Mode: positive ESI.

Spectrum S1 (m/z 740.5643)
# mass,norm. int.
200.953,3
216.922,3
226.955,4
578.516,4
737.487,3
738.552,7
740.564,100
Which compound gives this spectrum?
Ion formula probably C42H79NO7P+. A better scan would help confirm this. Eluted at 9.4 min.

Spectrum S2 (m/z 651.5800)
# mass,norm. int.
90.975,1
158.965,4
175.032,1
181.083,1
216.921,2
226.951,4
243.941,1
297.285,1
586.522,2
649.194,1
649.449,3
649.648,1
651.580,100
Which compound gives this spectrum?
Likely inorganic or metal-containing ion. Eluted at 10.7 min.

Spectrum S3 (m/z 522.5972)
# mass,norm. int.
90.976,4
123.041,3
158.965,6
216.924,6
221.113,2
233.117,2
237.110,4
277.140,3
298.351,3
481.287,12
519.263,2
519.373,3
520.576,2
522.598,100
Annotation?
Ion formula probably C36H76N+. A better scan would help confirm this. Eluted at 10.8 min.

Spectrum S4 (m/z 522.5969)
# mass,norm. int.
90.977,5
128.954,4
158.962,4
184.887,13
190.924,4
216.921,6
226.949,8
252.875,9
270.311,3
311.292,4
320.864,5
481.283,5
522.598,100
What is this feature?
Likely inorganic or metal-containing ion. Eluted at 10.1 min.

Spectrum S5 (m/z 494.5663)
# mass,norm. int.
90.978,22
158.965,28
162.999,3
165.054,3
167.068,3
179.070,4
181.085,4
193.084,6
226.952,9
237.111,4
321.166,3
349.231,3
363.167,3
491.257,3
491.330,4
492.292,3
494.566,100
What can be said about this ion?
Likely inorganic or metal-containing ion. A better scan would help confirm this. Eluted at 10.8 min.

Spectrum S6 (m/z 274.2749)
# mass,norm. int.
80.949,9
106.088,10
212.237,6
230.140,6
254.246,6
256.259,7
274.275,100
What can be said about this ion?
Ion formula probably C16H36NO2+. Eluted at 10.5 min.

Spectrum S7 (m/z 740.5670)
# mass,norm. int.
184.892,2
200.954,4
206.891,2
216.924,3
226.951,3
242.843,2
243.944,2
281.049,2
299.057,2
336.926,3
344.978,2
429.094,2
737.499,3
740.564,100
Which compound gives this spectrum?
Ion formula C40H79NNaO9+; adduct and structure open. Another ion of the same compound would help confirm this. Eluted at 9.7 min.

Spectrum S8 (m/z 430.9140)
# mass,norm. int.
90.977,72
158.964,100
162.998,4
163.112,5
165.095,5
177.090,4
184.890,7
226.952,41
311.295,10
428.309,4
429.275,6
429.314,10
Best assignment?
Likely salt cluster ion: C6H6O12Na7+. Eluted at 10.5 min.

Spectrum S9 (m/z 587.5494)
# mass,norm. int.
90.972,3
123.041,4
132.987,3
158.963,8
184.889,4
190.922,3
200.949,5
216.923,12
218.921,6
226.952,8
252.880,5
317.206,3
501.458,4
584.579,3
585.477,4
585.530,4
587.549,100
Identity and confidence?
Likely inorganic or metal-containing ion. Eluted at 10.2 min.

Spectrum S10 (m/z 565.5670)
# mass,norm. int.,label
226.952,10,
281.294,20,
282.280,98,C18H36NO+
283.283,23,
299.305,22,
300.308,6,
309.328,20,C20H41N2+
310.312,100,C20H40NO+
311.315,22,
312.320,3,
327.337,16,C20H43N2O+
328.341,8,
565.565,7,precursor
Annotation?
Ion formula probably C36H73N2O2+. This spectrum alone may not be enough to confirm it. Eluted at 9.6 min.
Chance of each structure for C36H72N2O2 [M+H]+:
  N-[2-(hexadecanoylamino)ethyl]octadecanamide, CCCCCCCCCCCCCCCCCC(=O)NCCNC(=O)CCCCCCCCCCCCCCC (0.11)
  CCCCCCCCCCCCCCCC(=O)NCCN(CC)C(=O)CCCCCCCCCCCCCCC (in silico) (0.05)
  something else (0.84)

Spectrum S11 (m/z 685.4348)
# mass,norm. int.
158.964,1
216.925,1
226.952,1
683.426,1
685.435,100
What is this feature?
Ion formula C42H63NaO4P+; adduct and structure open. Another ion of the same compound would help confirm this. Eluted at 10.9 min.

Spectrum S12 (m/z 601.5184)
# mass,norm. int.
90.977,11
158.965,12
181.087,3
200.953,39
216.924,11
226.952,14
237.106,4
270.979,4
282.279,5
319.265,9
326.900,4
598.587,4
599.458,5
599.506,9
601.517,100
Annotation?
Likely inorganic or metal-containing ion. Eluted at 10.5 min.

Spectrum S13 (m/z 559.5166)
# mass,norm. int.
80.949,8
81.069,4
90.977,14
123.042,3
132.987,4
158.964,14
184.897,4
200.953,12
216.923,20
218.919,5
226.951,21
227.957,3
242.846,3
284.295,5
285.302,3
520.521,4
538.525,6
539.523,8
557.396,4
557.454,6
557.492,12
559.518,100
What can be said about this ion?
Likely inorganic or metal-containing ion. A better scan would help confirm this. Eluted at 10.2 min.

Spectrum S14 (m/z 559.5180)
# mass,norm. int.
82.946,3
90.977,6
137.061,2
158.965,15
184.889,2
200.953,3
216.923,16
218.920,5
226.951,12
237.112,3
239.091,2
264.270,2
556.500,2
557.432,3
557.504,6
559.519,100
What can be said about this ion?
Likely inorganic or metal-containing ion. Eluted at 10.7 min.

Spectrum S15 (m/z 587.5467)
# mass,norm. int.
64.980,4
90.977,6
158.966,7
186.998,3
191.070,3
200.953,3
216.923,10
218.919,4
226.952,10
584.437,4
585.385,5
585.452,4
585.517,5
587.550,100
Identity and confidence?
Likely inorganic or metal-containing ion. Eluted at 10.8 min.

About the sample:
Species: Mus musculus
Acquired on: maXis
Sex: male
Time: day 11
Material: feces
Extract: 50% methanol
Method: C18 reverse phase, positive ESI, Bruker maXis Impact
Treatment: Salmonella infection
Health: unhealthy (Salmonella infected)
Dataset: SEED - Mouse Fecal Samples
